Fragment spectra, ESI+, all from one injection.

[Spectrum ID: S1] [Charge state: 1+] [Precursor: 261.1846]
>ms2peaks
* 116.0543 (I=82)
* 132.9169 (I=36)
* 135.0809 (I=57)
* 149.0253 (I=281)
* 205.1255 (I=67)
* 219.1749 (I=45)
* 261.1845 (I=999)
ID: Best ion formula, uncertain: C17H25O2+. A better scan would help confirm this. Eluted at 0.1 min.

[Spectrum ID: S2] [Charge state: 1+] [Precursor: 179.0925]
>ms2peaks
* 95.0507 (I=45)
* 95.0608 (I=270) [C5H7N2+]
* 119.0493 (I=72)
* 120.0560 (I=54) [C6H6N3+]
* 135.0820 (I=40)
* 137.0822 (I=999) [C6H9N4+]
* 138.0863 (I=68)
* 147.0441 (I=123)
* 161.0616 (I=43)
* 179.0949 (I=179) [C8H11N4O+ precursor]
ID: Best ion formula, uncertain: C8H11N4O+. A better scan would help confirm this. Eluted at 0.1 min.

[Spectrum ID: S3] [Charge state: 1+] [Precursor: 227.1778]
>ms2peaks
* 81.0707 (I=48) [C6H9+]
* 95.0868 (I=96)
* 96.0812 (I=186) [C6H10N+]
* 100.1137 (I=111)
* 109.0658 (I=47) [C7H9O+]
* 109.1022 (I=134) [C8H13+]
* 114.0928 (I=124)
* 123.0816 (I=98)
* 209.1657 (I=231) [C12H21N2O+]
* 227.1754 (I=999) [C12H23N2O2+ precursor]
ID: Best ion formula, uncertain: C12H23N2O2+. Eluted at 0.1 min.

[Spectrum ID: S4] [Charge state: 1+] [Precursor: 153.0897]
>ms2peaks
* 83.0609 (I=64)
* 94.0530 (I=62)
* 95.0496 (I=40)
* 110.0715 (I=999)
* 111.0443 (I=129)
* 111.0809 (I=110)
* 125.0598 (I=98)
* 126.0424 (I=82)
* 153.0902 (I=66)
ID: Ion C9H13O2+, likely [M+H]+ of C9H12O2; structure open. Eluted at 0.2 min.

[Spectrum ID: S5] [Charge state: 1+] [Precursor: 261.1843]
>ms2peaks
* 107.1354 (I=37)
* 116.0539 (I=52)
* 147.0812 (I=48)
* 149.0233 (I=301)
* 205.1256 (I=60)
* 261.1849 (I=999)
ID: Best ion formula, uncertain: C17H25O2+. A better scan would help confirm this. Eluted at 0.2 min.

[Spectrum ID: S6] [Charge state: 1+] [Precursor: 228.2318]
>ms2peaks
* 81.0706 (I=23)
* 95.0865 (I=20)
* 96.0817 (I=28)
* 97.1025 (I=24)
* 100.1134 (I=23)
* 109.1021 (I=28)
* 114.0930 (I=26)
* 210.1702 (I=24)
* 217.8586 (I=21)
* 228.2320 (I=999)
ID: Ion formula C14H30NO+; adduct and structure open. Eluted at 0.2 min.

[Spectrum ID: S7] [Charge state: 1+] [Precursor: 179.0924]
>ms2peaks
* 95.0506 (I=85)
* 95.0609 (I=198) [C5H7N2+]
* 105.0338 (I=108)
* 119.0495 (I=108)
* 135.0819 (I=86)
* 137.0613 (I=84)
* 137.0821 (I=999) [C6H9N4+]
* 138.0873 (I=68)
* 147.0439 (I=233) [C7H5N3O+•]
* 179.0949 (I=171) [C8H11N4O+ precursor]
ID: Best ion formula, uncertain: C8H11N4O+. A better scan would help confirm this. Eluted at 0.2 min.

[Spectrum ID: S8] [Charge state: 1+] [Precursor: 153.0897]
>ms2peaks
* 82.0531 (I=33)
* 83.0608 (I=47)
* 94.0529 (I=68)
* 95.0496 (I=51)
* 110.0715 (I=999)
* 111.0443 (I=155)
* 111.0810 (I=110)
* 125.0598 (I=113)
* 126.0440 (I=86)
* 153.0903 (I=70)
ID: Ion C9H13O2+, likely [M+H]+ of C9H12O2; structure open. Eluted at 0.2 min.

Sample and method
Listed for the study as a whole: Homo sapiens, environmental samples
Instrument: Orbitrap (Q-Exactive)
Preparation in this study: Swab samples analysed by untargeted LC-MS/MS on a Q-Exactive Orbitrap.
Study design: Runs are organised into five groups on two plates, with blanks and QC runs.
Sample metadata: material: swab
